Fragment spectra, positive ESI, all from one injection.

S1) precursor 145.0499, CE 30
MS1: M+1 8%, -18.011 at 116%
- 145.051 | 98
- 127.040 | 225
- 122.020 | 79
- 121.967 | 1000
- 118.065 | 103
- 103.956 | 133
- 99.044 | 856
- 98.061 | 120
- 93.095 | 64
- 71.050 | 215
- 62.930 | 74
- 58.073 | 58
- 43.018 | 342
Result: Ion formula C6H9O4+; adduct and structure open. Eluted at 189 s.
Peak formulas, by exact mass: 43.018: C2H3O+ | 71.050: C4H7O+ | 99.044: C5H7O2+ | 127.040: C6H7O3+ | 145.051: precursor

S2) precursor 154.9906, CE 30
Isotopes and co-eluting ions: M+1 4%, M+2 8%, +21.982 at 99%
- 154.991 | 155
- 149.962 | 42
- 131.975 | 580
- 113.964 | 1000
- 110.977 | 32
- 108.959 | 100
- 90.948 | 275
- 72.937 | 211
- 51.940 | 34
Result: Likely inorganic or metal-containing ion. Eluted at 188 s.

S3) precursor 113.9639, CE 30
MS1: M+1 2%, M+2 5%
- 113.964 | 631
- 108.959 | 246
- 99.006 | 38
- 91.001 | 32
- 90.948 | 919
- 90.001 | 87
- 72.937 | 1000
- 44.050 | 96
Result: Likely iron adduct ion: FeC2H4NO+. Eluted at 189 s.

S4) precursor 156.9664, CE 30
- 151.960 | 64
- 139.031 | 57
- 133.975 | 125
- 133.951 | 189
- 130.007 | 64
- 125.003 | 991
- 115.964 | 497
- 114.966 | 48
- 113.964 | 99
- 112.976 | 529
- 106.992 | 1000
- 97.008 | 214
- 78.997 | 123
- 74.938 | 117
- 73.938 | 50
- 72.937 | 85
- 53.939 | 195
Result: Likely inorganic or metal-containing ion. Eluted at 188 s.

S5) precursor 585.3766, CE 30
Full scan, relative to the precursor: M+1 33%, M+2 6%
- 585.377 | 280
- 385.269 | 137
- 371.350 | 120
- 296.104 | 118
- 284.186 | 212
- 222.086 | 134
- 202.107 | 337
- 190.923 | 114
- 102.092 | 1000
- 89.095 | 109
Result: Tentative composition C30H53N2O9+. A better scan would help confirm this. Eluted at 189 s.
Peak formulas, by exact mass: 102.092: C5H12NO+ | 202.107: C9H16NO4+ | 284.186: C15H26NO4+ | 585.377: precursor

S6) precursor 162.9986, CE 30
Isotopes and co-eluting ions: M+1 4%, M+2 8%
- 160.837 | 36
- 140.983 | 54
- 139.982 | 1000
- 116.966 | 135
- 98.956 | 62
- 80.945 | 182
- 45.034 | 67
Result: Likely inorganic or metal-containing ion. Eluted at 188 s.

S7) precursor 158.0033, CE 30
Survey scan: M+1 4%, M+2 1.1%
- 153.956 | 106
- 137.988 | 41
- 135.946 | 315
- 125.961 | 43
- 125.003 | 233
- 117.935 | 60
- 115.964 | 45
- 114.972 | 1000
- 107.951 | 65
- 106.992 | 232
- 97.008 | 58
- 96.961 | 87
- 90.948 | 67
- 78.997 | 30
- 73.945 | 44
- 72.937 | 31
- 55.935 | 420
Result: Likely inorganic or metal-containing ion. Eluted at 190 s.

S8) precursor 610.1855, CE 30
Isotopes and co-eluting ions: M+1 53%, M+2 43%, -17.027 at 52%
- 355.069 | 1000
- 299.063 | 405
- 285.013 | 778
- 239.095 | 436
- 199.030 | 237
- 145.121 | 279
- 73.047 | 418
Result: Likely siloxane background ion. Eluted at 189 s.

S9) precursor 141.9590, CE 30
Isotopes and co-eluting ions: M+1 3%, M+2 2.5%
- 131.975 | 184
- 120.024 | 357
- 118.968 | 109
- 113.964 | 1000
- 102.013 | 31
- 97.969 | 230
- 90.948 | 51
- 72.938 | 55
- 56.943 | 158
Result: Likely inorganic or metal-containing ion. Eluted at 189 s.

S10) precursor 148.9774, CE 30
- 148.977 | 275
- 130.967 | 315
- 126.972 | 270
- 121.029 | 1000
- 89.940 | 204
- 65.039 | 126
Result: Likely iron adduct ion: FeC3H6N2Na+. The spectrum may be mixed. Eluted at 190 s.

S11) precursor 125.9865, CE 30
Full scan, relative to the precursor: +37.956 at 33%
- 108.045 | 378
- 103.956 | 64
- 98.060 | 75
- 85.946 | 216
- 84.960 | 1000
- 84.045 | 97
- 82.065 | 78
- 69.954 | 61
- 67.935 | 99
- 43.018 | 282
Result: Likely inorganic or metal-containing ion. Eluted at 190 s.

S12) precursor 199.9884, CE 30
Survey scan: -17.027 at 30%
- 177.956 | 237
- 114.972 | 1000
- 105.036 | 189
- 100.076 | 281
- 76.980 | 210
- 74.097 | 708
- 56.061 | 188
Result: Likely iron adduct ion: FeC5H8N2O3+. A better scan would help confirm this. Eluted at 188 s.

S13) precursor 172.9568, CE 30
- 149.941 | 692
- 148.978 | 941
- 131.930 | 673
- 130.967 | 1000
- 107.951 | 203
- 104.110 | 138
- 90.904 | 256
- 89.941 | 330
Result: Likely inorganic or metal-containing ion. The spectrum may be mixed. Eluted at 189 s.

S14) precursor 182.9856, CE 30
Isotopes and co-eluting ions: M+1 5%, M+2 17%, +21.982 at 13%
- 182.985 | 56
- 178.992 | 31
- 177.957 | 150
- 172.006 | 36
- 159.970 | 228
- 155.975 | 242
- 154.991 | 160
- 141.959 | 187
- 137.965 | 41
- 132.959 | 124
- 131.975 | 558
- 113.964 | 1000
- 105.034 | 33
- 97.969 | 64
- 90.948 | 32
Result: Likely inorganic or metal-containing ion. Eluted at 189 s.

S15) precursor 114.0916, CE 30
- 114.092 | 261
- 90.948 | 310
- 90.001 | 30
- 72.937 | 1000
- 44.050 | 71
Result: Tentative composition C6H12NO+. Some main peaks are unassigned, so the spectrum may be mixed. The spectrum may be mixed. Eluted at 190 s.

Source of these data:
Acquired on: Thermo Orbitrap Exploris 120
Study design: Psychrophilic and thermophilic bacterial isolates from raw cow milk were re-inoculated into sterilized milk to profile their metabolites. The study asks how the two groups differ in metabolic signatures relevant to milk spoilage and safety. Each isolate has one run per ion mode.
Run details: method: positive ion mode; treatment: thermophilic isolate inoculated, 55 C for 48 hours; strain: isolate FR1; material: sterilized milk culture; group: thermophile
Data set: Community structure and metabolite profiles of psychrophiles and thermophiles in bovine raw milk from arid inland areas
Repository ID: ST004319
